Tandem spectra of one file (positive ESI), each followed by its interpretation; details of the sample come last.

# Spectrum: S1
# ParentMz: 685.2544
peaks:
86.096;24 C5H12N+,
104.051;8,
110.070;12 C5H8N3+,
172.113;22,
200.138;10 C9H18N3O2+,
204.132;21,
215.138;14 C10H19N2O3+,
217.137;33 C10H21N2OS+,
229.154;12 C11H21N2O3+,
245.130;24,
360.217;8,
374.241;12 C21H32N3O3+,
379.208;9,
390.186;13,
412.236;8,
418.209;18,
419.218;18,
462.201;87 C26H28N3O5+,
463.207;91,
464.215;40,
493.252;12,
494.248;8 C24H36N3O8+,
560.169;34,
561.173;38 C31H29O10+,
562.178;15,
587.285;100 C33H39N4O6+,
588.288;47,
685.255;14 C33H41N4O10S+ (precursor)
-> C33H41N4O10S+; most likely C33H40N4O10S as [M+H]+. No structure assigned. Likely class: Tetrapyrroles and derivatives. Retention 3.6 min.

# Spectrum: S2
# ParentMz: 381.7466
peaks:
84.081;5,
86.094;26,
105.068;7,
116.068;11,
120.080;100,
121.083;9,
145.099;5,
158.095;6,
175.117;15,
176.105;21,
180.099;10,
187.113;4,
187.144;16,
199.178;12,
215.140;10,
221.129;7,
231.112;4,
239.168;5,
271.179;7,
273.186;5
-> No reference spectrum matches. Formula: undetermined. Fragments with one fitting formula: 158.095 C11H12N+, 120.080 C8H10N+. Possible markers: 120.080 (phenylalanine immonium). Retention 3.7 min.

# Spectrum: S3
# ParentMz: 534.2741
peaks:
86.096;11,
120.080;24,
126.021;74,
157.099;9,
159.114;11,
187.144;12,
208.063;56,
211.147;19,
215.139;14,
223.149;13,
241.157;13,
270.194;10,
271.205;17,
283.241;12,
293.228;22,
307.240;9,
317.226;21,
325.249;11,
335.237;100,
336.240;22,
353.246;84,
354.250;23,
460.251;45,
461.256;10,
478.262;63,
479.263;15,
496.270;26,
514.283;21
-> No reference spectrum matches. Formula: undetermined. Fragments with one fitting formula: 120.080 C8H10N+, 86.096 C5H12N+. Possible markers: 120.080 (phenylalanine immonium). Retention 3.7 min.

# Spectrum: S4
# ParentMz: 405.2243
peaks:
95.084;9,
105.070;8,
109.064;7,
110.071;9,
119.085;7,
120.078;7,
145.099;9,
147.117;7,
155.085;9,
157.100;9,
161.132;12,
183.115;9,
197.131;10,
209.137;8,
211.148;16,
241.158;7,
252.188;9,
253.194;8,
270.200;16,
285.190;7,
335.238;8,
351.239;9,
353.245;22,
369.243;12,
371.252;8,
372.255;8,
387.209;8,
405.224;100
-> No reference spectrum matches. Formula: undetermined. Fragments with one fitting formula: 161.132 C12H17+, 157.100 C12H13+, 155.085 C12H11+, 119.085 C9H11+, 110.071 C5H8N3+. Possible markers: 110.071 (histidine immonium). Retention 3.9 min.

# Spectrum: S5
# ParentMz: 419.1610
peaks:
120.081;3 C8H10N+,
138.092;1,
145.100;2 C11H13+,
181.105;2 C7H17O5+,
228.058;2 C12H13NaOS+•,
261.133;1,
289.097;18 C13H18N2NaO2S+,
290.100;3,
294.140;3,
295.139;2 C16H20N2NaO2+,
299.084;3 C16H15N2O2S+,
308.184;2 C17H26NO4+,
317.096;2,
385.232;2,
401.153;5,
419.160;100 C19H28N2NaO5S+ (precursor)
-> C19H28N2NaO5S+; most likely C19H28N2O5S as [M+Na]+. No structure assigned. A better scan would help confirm this. Retention 4.1 min.
Candidates for C19H28N2O5S [M+Na]+, with the chance of each: CC(C)(CO)C(O)C(=O)NCCC(=O)NCCSC(=O)Cc1ccccc1 (in silico): 0.17 | not listed: 0.83

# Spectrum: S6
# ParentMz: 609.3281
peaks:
124.075;5 C7H10NO+,
164.071;2,
180.101;100 C10H14NO2+,
181.104;15,
182.080;6 C9H12NO3+,
287.138;4,
303.169;44 C17H23N2O3+,
304.173;11,
317.148;3,
347.158;2,
393.214;2,
411.221;6 C19H31N4O6+,
412.224;1,
429.231;7,
430.231;1,
447.242;6 C31H31N2O+,
448.243;2,
465.255;1,
482.228;3,
484.247;5 C31H34NO4+,
491.171;1,
509.186;3,
527.196;8,
528.200;2,
529.200;1,
545.207;5,
546.216;2,
563.220;4
-> C33H45N4O7+; most likely C33H44N4O7 as [M+H]+. No structure assigned. Likely class: Tetrapyrroles and derivatives. Retention 4.5 min.
Candidates for C33H44N4O7 [M+H]+, with the chance of each: CCC1=C(C)C(Cc2[nH]c(Cc3[nH]c(CC4NC(=O)C(C)=C4CCO)c(C)c3CCC(=O)O)c(CCC(=O)O)c2C)NC1=O: 0.30 | CC=C1C(=O)NC(Cc2[nH]c(Cc3[nH]c(=CC4NC(=O)C(C)C4CC)c(=CO)c3CCC(=O)O)c(CCC(=O)O)c2C)C1C: 0.04 | CCC1C(=O)NC(Cc2[nH]c(Cc3[nH]c(C=C4NC(=O)C(C)C4CC)c(C)c3CCC(=O)O)c(CCC(=O)O)c2C)C1=CO: 0.04 | not listed: 0.62

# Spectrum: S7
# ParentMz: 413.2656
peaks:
105.070;8 C8H9+,
119.085;5 C9H11+,
121.099;9,
133.102;13,
135.115;12,
145.102;14,
147.116;19 C11H15+,
148.001;6,
149.134;6,
151.111;8 C10H15O+,
159.116;19 C12H15+,
161.131;21 C12H17+,
173.136;6,
175.148;8 C13H19+,
193.121;5 C12H17O2+,
203.111;5,
214.164;5,
215.179;6 C16H23+,
227.181;5,
241.193;6,
313.209;5,
331.228;5,
337.251;9 C24H33O+,
355.259;13 C22H36NaO2+,
356.258;6,
395.299;7,
411.213;10,
413.266;100 C24H38NaO4+ (precursor)
-> C24H38NaO4+; most likely C24H38O4 as [M+Na]+. No structure assigned. Likely class: Steroids and steroid derivatives. Retention 4.5 min.
Candidates for C24H38O4 [M+Na]+, with the chance of each: Apocholic acid, CC(CCC(=O)O)C1CCC2=C3CCC4CC(O)CCC4(C)C3CC(O)C21C: 0.18 | 3beta,6beta-Dihydroxychol-4-en-24-oic Acid, CC(CCC(=O)O)C1CCC2C3CC(O)C4=CC(O)CCC4(C)C3CCC12C: 0.07 | CC(CCC(=O)O)C1CCC2C3CC(=O)C4CC(O)CCC4(C)C3CCC12C: 0.06 | not listed: 0.69

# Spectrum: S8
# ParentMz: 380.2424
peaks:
85.028;17 C4H5O2+,
91.054;5 C7H7+,
93.069;5 C7H9+,
95.085;7 C7H11+,
107.083;4,
117.069;13 C9H9+,
129.074;4,
131.084;19 C10H11+,
133.100;6 C10H13+,
135.077;5,
144.102;9 C7H14NO2+,
159.116;18 C12H15+,
173.045;8,
173.132;7 C13H17+,
232.117;100 C10H18NO5+,
233.119;10,
263.081;14,
380.243;23 C21H34NO5+ (precursor)
-> A weak lead: CAR 14:4;O, C21H33NO5, [M+H]+. Retention 4.6 min.

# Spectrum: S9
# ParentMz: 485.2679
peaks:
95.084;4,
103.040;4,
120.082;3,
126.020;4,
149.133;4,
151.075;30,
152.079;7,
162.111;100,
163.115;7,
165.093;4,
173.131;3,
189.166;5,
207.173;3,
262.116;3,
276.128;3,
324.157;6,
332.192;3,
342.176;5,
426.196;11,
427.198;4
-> Ion formula probably C27H42NaO4S+. This ion alone may not settle the call. Some main peaks are unassigned, so the spectrum may be mixed. Retention 5.3 min.

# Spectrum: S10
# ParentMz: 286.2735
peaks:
69.069;2,
81.069;4 C6H9+,
83.084;3,
86.058;7,
93.070;3,
95.083;11,
97.100;4,
109.100;3,
226.252;11 C15H32N+,
227.259;3,
238.252;5 C16H32N+,
240.269;61,
241.272;13,
250.252;10 C17H32N+,
251.258;3,
253.240;2,
256.262;100 C16H34NO+,
257.266;12,
268.263;63 C17H34NO+,
269.266;20,
270.273;2,
286.274;40 C17H36NO2+ (precursor)
-> C17H36NO2+; most likely C17H35NO2 as [M+H]+. No structure assigned. Retention 6.0 min.
Candidates for C17H35NO2 [M+H]+, with the chance of each: 3-dehydro-15-methylhexadecasphinganine, CC(C)CCCCCCCCCCCC(=O)C(N)CO: 0.15 | 2-amino-1-hydroxyheptadecan-3-one, CCCCCCCCCCCCCCC(=O)C(N)CO: 0.07 | not listed: 0.78

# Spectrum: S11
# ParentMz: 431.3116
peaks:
83.086;8,
95.086;4 C7H11+,
106.049;39 C3H8NO3+,
111.077;4,
111.116;5 C8H15+,
116.034;12 C4H6NO3+,
125.133;4,
135.118;4,
143.043;4,
145.060;100 C5H9N2O3+,
149.131;6 C11H17+,
163.072;12,
177.162;4,
233.226;11 C17H29+,
251.235;15,
252.235;5,
280.262;29 C18H34NO+,
281.262;4,
298.276;5,
326.267;4 C19H36NO3+,
327.278;5,
395.290;7 C22H39N2O4+,
413.300;5 C22H41N2O5+
-> Tentatively N-3-hydroxy-13-methyl-hexadecanoyl glycyl-serine, CC(C)CCCCCCCCCCCC(O)CC(=O)NCC(=O)NC(CO)C(=O)O or a related isomer (C22H42N2O6, [M+H]+). Retention 6.5 min.
Candidates for C22H42N2O6 [M+H]+, with the chance of each: N-3-hydroxy-13-methyl-hexadecanoyl glycyl-serine, CC(C)CCCCCCCCCCCC(O)CC(=O)NCC(=O)NC(CO)C(=O)O: 0.64 | CCCCCCCCCCCCCCC(O)CC(=O)NCC(=O)NC(CO)C(=O)O (in silico): 0.04 | not listed: 0.32

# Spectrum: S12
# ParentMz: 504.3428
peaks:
86.096;8 C5H12N+,
104.107;24 C5H14NO+,
105.108;2,
124.937;1,
146.980;7 C2H5NaO4P+,
164.991;1,
303.188;2,
399.224;1,
401.244;2,
443.193;2,
443.253;33,
444.259;12,
445.269;100 C21H43NaO6P+,
446.273;26,
447.231;2,
447.279;3,
459.207;2,
501.356;4,
502.327;5,
504.341;11 C24H52NNaO6P+ (precursor)
-> A weak lead: LPC O-16:0, C24H52NO6P, [M+Na]+. Retention 6.7 min.

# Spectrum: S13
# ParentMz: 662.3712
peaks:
95.085;6 C7H11+,
107.088;5,
126.019;6 C5H4NO3+,
161.131;5 C12H17+,
197.080;100 C10H13O4+,
198.085;13,
231.099;5,
237.113;19 C16H15NO+•,
251.122;6,
263.120;6,
276.124;5 C12H22NO4S+,
539.522;5,
662.379;5
-> Ion formula probably C36H56NO8S+. Retention 7.4 min.
Candidates for C36H55NO8S [M+H]+, with the chance of each: COc1c(O)c(C)c(CC=C(C)CCC=C(C)CCC=C(C)CCC=C(C)CCC=C(C)C(=O)NCCS(=O)(=O)O)c(O)c1OC (in silico): 0.11 | not listed: 0.89

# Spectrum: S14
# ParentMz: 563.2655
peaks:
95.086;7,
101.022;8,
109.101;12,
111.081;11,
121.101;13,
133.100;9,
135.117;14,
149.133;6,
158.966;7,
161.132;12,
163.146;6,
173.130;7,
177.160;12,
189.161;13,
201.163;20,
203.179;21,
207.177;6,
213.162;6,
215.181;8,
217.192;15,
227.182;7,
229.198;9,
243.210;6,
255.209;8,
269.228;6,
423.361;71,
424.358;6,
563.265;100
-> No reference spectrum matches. Formula: undetermined. Fragments with one fitting formula: 161.132 C12H17+, 135.117 C10H15+, 121.101 C9H13+, 111.081 C7H11O+, 109.101 C8H13+. Retention 7.7 min.

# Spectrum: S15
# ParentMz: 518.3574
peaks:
120.964;3,
145.998;6 C2H6NNaO3P+,
164.071;12 C9H10NO2+,
176.995;6,
311.296;6,
325.215;3,
395.346;6,
396.350;3,
457.306;9,
458.310;4,
473.299;17 C23H47NaO6P+,
474.301;4,
475.251;3,
475.315;100 C23H49NaO6P+,
476.319;26,
477.323;3,
518.356;11 C25H54NNaO6P+ (precursor)
-> Likely the lipid LPE O-20:0 (C25H54NO6P, [M+Na]+). Retention 7.9 min.

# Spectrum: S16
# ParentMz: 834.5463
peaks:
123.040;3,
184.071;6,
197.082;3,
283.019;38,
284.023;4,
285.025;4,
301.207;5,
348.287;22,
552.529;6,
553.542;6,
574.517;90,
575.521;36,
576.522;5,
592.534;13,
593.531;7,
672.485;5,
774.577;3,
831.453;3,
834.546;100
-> Likely the lipid PI-Cer 35:0;O3 (C41H82NO12P, [M+Na]+). This ion alone may not settle the call. Retention 8.2 min.

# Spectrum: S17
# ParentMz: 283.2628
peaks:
69.068;65,
83.083;51,
88.075;48,
93.070;81 C7H9+,
95.085;100 C7H11+,
97.063;39,
97.101;52 C7H13+,
102.088;34,
107.084;64,
109.100;28 C8H13+,
111.081;24 C7H11O+,
121.100;38 C9H13+,
135.117;67 C10H15+,
139.110;34,
149.131;52 C11H17+,
164.151;23
-> C18H35O2+; most likely C18H34O2 as [M+H]+. No structure assigned. A better scan would help confirm this. Retention 8.4 min.

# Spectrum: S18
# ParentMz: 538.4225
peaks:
71.085;4 C5H11+,
90.976;4,
104.107;100 C5H14NO+,
105.110;13,
109.102;4,
125.001;8,
137.060;17,
166.062;7 C5H13NO3P+,
184.072;51 C5H15NO4P+,
184.889;4,
185.079;4,
200.953;12,
282.276;12,
397.367;5 C25H49O3+,
538.422;60 C28H61NO6P+ (precursor)
-> Ion formula probably C28H61NO6P+. The call may need more than this one scan. Retention 8.5 min.

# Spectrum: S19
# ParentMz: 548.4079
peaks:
184.888;11,
376.393;100 C26H50N+,
377.399;26,
394.400;18,
395.409;13,
503.346;9 C27H52O6P+,
504.356;11,
530.393;10 C29H57NO5P+,
546.398;13,
548.408;20 C29H59NO6P+ (precursor)
-> Likely the lipid LPE O-24:2 (C29H58NO6P, [M+H]+). Retention 8.7 min.

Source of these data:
Organism or sample type: Mus musculus
Instrument: maXis
Treatment: Salmonella infection
Extract: 50% methanol
Method: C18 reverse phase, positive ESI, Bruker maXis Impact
Sex: female
Health: unhealthy (Salmonella infected)
Time: day 15
Material: feces
Dataset: SEED - Mouse Fecal Samples
